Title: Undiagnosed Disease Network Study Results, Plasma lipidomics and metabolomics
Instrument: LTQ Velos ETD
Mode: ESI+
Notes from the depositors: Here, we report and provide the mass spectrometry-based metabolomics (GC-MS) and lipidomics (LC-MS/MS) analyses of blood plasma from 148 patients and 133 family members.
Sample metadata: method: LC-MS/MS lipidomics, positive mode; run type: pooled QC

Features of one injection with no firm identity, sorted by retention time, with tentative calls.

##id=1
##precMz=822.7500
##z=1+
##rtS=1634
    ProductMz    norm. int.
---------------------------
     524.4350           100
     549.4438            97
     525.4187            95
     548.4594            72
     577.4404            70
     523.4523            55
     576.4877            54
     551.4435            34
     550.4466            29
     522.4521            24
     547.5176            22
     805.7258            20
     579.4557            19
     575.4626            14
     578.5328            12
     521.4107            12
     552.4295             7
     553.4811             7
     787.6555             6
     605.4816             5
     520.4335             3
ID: Best ion formula, uncertain: C51H100NO6+. This scan alone may not settle the call. Much of the strong signal is not assigned to this ion.

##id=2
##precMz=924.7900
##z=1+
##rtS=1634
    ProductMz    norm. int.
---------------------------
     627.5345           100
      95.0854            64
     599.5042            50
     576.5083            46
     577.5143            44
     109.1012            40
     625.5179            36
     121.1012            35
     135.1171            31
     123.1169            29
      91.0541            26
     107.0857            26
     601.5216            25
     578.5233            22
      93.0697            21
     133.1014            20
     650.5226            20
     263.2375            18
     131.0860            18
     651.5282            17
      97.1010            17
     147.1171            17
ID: Composition C59H104NO6+; not identified further. Likely class: Glycerolipids. The selected precursor is its M+2 isotope peak. Estimated probability 0.97.

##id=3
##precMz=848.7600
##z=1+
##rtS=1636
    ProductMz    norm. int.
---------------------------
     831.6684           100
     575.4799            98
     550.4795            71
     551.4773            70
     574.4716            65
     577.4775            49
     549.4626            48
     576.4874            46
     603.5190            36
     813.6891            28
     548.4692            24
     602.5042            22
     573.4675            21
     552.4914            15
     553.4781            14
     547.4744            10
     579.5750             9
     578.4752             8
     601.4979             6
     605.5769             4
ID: Best ion formula, uncertain: C53H100NO6+. The selected precursor is its M+2 isotope peak.

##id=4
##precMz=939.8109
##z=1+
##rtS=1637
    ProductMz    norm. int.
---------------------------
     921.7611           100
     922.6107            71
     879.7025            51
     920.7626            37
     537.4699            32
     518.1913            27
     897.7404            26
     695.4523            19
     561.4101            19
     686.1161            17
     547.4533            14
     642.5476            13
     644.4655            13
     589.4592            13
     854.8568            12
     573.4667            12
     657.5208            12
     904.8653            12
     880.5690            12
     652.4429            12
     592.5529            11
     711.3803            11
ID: Composition C59H107N2O6+; not identified further. This ion alone may not settle the call.

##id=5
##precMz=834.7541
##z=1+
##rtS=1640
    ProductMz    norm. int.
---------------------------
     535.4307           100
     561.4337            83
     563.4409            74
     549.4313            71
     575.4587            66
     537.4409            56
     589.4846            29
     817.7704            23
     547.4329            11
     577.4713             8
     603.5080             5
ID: Best ion formula, uncertain: C52H100NO6+. Much of the strong signal is not assigned to this ion.

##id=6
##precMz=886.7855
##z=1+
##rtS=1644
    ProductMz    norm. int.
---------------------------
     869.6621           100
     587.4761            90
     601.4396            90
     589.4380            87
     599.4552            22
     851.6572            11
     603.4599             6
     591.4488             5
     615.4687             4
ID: Best ion formula, uncertain: C56H104NO6+. Much of the strong signal is not assigned to this ion.

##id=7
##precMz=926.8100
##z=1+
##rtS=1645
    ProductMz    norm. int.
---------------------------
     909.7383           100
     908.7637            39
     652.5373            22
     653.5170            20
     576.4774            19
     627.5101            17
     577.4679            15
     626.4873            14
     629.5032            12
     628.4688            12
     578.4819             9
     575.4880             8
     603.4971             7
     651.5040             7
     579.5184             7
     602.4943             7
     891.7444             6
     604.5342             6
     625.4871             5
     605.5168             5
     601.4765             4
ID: Best ion formula, uncertain: C59H106NO6+. The selected precursor is its M+2 isotope peak.

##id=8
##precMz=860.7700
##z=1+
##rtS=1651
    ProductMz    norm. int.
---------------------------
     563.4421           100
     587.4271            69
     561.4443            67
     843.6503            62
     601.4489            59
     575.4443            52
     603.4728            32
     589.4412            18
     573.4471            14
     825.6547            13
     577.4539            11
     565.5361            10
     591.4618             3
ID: Composition C54H102NO6+; not identified further. This scan alone may not settle the call. Much of the strong signal is not assigned to this ion.

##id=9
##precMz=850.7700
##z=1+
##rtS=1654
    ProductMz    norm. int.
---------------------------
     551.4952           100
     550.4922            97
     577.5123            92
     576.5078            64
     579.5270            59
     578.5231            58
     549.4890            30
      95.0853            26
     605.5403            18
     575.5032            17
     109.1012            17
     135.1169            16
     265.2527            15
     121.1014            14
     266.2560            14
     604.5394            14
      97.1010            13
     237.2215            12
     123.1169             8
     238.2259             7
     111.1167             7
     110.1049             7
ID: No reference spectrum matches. Formula: undetermined. Low-mass fragments fit 135.1169 C10H15+, 123.1169 C9H15+, 121.1014 C9H13+, 111.1167 C8H15+, 109.1012 C8H13+, 97.1010 C7H13+, 95.0853 C7H11+.

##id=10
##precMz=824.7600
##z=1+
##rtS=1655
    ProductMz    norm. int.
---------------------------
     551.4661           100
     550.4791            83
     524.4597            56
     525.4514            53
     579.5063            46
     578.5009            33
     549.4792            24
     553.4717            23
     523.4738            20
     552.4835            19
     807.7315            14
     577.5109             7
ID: Best ion formula, uncertain: C51H100NO6+. The selected precursor is its M+2 isotope peak.

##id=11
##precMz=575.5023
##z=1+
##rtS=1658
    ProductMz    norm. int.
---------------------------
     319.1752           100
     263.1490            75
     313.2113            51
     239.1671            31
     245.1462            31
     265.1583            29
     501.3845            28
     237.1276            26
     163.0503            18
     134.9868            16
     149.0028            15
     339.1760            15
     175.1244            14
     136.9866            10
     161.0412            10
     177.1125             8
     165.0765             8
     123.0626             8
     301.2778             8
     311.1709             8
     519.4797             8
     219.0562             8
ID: Composition C37H67O4+; not identified further. This scan alone may not settle the call. Much of the strong signal is not assigned to this ion.

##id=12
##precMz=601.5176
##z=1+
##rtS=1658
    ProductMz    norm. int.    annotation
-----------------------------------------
     601.5204           100 C39H69O4+ (precursor)
      95.0855            53      C7H11+
     109.1013            37      C8H13+
     121.1014            27      C9H13+
     135.1172            26     C10H15+
     263.2376            22    C18H31O+
     123.1171            21      C9H15+
      97.1011            17      C7H13+
     265.2530            17    C18H33O+
     149.1328            15     C11H17+
     107.0856            14      C8H11+
      93.0698            12       C7H9+
     137.1328            11     C10H17+
     163.1484            10     C12H19+
     545.4944            10 C36H65O3+ (C3H4O lost)
     247.2427             8     C18H31+
     133.1015             8     C10H13+
     111.1170             8      C8H15+
     245.2269             7     C18H29+
     151.1485             7     C11H19+
     147.1172             7     C11H15+
     161.1328             7     C12H17+
ID: C39H69O4+; most likely C39H70O5 as [M+H-H2O]+. No structure assigned. Estimated probability 0.85.

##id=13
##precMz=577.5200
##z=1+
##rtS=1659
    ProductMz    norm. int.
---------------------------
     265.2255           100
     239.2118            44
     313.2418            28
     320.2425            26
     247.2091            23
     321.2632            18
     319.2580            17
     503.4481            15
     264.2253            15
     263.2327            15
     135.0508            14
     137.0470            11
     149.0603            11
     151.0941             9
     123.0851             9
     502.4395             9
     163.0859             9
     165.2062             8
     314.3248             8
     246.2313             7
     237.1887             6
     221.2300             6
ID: Composition C37H69O4+; not identified further. This scan alone may not settle the call. Much of the strong signal is not assigned to this ion.

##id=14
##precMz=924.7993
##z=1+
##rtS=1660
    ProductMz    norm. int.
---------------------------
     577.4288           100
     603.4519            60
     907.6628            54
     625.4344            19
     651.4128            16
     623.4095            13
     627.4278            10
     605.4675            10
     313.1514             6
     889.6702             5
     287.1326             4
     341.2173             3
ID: Best ion formula, uncertain: C59H106NO6+.

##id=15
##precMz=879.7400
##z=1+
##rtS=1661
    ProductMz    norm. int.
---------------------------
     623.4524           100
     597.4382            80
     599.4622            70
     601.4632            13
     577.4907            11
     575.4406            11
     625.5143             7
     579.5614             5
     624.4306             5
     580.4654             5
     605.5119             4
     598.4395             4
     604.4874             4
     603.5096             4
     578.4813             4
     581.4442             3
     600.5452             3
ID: Best ion formula, uncertain: C55H100NaO6+. This scan alone may not settle the call. Much of the strong signal is not assigned to this ion.

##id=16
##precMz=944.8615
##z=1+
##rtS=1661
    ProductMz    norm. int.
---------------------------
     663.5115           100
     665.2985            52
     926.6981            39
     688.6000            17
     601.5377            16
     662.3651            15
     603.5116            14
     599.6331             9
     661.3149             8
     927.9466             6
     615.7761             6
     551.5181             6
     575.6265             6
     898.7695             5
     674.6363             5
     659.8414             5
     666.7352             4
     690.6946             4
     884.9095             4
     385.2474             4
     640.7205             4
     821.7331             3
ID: Best ion formula, uncertain: C60H114NO6+. Much of the strong signal is not assigned to this ion.

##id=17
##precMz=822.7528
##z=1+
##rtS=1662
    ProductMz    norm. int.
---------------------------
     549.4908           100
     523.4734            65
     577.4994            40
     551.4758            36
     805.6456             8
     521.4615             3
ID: Composition C51H100NO6+; not identified further.

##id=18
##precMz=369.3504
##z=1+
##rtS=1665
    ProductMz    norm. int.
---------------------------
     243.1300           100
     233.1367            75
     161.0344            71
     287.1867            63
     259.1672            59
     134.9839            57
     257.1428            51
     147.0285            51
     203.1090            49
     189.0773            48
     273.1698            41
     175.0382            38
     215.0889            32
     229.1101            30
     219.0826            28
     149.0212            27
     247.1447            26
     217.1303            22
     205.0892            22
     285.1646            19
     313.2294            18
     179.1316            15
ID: Composition C27H45+; not identified further. This scan alone may not settle the call. Much of the strong signal is not assigned to this ion.

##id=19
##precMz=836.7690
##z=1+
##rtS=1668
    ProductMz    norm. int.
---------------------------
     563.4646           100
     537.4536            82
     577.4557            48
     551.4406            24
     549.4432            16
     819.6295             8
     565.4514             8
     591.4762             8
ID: Composition C52H102NO6+; not identified further. This scan alone may not settle the call. Much of the strong signal is not assigned to this ion.

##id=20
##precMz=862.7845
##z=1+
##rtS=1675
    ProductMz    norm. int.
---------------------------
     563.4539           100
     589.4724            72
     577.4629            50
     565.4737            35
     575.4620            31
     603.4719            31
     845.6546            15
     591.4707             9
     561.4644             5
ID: Composition C54H104NO6+; not identified further. This scan alone may not settle the call. Much of the strong signal is not assigned to this ion.

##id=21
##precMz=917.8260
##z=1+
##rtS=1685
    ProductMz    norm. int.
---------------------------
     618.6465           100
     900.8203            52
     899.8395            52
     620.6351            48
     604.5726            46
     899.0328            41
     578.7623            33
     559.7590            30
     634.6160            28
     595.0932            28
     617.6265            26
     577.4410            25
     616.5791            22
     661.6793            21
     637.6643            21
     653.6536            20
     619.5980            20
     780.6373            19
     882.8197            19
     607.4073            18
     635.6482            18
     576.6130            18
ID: Best ion formula, uncertain: C57H109N2O6+. This scan alone may not settle the call.

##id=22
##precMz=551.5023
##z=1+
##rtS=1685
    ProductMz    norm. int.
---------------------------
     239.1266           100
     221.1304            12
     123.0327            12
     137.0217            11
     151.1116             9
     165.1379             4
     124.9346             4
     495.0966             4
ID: Composition C35H67O4+; not identified further. This scan alone may not settle the call.
